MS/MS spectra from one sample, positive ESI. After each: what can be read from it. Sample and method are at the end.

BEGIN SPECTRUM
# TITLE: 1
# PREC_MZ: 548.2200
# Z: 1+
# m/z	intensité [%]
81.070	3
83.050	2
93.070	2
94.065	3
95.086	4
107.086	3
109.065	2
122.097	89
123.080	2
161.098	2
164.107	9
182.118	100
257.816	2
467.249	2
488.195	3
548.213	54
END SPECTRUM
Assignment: Fragments with one fitting formula: 164.107 C10H14NO+, 122.097 C8H12N+. RT = 7.8 min

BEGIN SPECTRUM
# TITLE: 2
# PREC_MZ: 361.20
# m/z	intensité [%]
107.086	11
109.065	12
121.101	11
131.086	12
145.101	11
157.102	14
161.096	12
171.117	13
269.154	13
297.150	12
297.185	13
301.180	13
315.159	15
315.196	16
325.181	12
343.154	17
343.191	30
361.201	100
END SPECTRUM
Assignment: Fragments with one fitting formula: 171.117 C13H15+, 131.086 C10H11+, 121.101 C9H13+, 109.065 C7H9O+, 107.086 C8H11+. RT = 7.9 min

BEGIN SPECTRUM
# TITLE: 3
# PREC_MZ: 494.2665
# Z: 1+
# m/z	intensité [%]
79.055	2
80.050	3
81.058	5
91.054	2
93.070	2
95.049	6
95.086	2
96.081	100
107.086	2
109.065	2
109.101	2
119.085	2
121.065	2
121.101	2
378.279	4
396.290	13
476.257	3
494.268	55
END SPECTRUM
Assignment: Fragments with one fitting formula: 96.081 C6H10N+, 95.049 C6H7O+. RT = 7.7 min

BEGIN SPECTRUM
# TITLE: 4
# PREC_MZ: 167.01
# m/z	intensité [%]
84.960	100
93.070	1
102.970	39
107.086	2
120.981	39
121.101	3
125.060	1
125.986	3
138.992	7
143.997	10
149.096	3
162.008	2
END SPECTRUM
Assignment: Reads as calcium adduct ion (CaC3H8N2O2Na+). Estimated probability 0.86. RT = 7.7 min

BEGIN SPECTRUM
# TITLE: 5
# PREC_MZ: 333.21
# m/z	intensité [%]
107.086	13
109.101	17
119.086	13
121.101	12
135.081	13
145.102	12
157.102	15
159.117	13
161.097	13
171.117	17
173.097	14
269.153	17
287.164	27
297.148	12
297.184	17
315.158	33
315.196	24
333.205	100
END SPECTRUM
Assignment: Fragments with one fitting formula: 171.117 C13H15+, 159.117 C12H15+, 121.101 C9H13+, 119.086 C9H11+, 109.101 C8H13+, 107.086 C8H11+. RT = 7.8 min

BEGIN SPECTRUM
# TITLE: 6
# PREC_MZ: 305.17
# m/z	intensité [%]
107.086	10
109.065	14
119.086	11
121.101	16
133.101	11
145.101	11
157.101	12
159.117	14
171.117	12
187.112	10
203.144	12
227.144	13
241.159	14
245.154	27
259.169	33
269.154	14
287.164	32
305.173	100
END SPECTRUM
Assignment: Reads as calcium adduct ion (CaC13H31NO2S+). Estimated probability 0.53. RT = 7.9 min

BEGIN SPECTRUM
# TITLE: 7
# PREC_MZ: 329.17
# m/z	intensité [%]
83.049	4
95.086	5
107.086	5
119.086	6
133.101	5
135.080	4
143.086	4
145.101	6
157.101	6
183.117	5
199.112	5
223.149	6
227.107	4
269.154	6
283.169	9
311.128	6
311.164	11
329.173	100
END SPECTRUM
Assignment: Fragments with one fitting formula: 143.086 C11H11+, 135.080 C9H11O+, 119.086 C9H11+, 107.086 C8H11+, 95.086 C7H11+, 83.049 C5H7O+. RT = 7.7 min

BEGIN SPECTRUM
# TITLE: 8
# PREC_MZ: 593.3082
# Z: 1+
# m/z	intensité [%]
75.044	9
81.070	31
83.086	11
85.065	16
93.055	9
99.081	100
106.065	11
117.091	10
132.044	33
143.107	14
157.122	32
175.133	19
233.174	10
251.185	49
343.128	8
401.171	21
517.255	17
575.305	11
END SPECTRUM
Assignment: Fragments with one fitting formula: 157.122 C9H17O2+, 143.107 C8H15O2+, 117.091 C6H13O2+, 106.065 C7H8N+, 99.081 C6H11O+, 93.055 C3H9O3+, 85.065 C5H9O+, 83.086 C6H11+, 81.070 C6H9+, 75.044 C3H7O2+. RT = 7.7 min

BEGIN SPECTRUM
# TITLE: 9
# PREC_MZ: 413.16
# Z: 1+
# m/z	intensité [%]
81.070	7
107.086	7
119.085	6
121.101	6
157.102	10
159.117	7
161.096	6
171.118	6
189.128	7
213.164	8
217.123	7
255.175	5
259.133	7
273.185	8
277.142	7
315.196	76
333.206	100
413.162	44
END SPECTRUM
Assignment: Fragments with one fitting formula: 171.118 C13H15+, 159.117 C12H15+, 121.101 C9H13+, 119.085 C9H11+, 107.086 C8H11+, 81.070 C6H9+. RT = 7.8 min

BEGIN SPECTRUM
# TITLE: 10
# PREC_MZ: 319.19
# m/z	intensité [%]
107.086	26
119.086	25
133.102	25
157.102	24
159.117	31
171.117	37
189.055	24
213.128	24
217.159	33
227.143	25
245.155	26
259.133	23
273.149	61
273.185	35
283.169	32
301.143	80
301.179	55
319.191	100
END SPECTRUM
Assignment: Fragments with one fitting formula: 171.117 C13H15+, 159.117 C12H15+, 119.086 C9H11+, 107.086 C8H11+. RT = 7.8 min

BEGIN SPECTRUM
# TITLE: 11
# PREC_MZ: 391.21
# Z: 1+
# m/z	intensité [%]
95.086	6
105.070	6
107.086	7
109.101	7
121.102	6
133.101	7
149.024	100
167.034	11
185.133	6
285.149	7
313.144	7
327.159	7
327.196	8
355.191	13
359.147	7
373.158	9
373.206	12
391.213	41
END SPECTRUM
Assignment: Fragments with one fitting formula: 121.102 C9H13+, 109.101 C8H13+, 107.086 C8H11+, 105.070 C8H9+, 95.086 C7H11+. RT = 7.7 min

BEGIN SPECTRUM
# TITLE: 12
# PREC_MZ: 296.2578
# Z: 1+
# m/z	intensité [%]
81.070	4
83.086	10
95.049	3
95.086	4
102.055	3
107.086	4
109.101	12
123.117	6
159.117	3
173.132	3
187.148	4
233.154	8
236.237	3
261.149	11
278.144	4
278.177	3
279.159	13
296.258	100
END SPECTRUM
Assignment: Fragments with one fitting formula: 123.117 C9H15+, 109.101 C8H13+, 107.086 C8H11+, 102.055 C4H8NO2+, 95.086 C7H11+, 95.049 C6H7O+, 83.086 C6H11+, 81.070 C6H9+. RT = 7.8 min

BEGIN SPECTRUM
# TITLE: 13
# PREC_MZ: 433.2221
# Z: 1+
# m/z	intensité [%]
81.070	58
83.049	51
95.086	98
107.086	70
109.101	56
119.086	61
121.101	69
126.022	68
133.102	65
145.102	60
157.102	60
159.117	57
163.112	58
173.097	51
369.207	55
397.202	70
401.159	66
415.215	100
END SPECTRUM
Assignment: Fragments with one fitting formula: 163.112 C11H15O+, 159.117 C12H15+, 121.101 C9H13+, 119.086 C9H11+, 109.101 C8H13+, 107.086 C8H11+, 95.086 C7H11+, 83.049 C5H7O+, 81.070 C6H9+. RT = 7.8 min

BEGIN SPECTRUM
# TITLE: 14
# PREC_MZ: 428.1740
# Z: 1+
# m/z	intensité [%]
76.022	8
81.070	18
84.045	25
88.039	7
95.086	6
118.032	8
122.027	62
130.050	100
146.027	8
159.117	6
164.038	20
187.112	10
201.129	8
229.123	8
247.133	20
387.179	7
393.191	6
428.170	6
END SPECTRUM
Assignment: Fragments with one fitting formula: 159.117 C12H15+, 130.050 C5H8NO3+, 95.086 C7H11+, 88.039 C3H6NO2+, 84.045 C4H6NO+, 81.070 C6H9+. Possible markers: 84.045 (glutamate or glutamine fragment). RT = 7.6 min

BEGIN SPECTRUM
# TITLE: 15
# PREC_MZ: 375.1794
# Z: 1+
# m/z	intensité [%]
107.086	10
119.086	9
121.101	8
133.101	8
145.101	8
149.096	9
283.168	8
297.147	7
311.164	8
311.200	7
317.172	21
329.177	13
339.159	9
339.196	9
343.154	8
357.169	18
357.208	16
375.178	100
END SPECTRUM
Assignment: Fragments with one fitting formula: 149.096 C10H13O+, 121.101 C9H13+, 119.086 C9H11+, 107.086 C8H11+. RT = 7.7 min

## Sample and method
Source given for the study: environmental samples
Instrument: Q Exactive
Sample metadata: material: seawater dissolved organic matter; method: C18 reverse phase, positive ESI, Q Exactive; latitude and longitude as deposited: 34.85 N, 121.46 W; extract: PPL solid-phase extraction, methanol elution
Title: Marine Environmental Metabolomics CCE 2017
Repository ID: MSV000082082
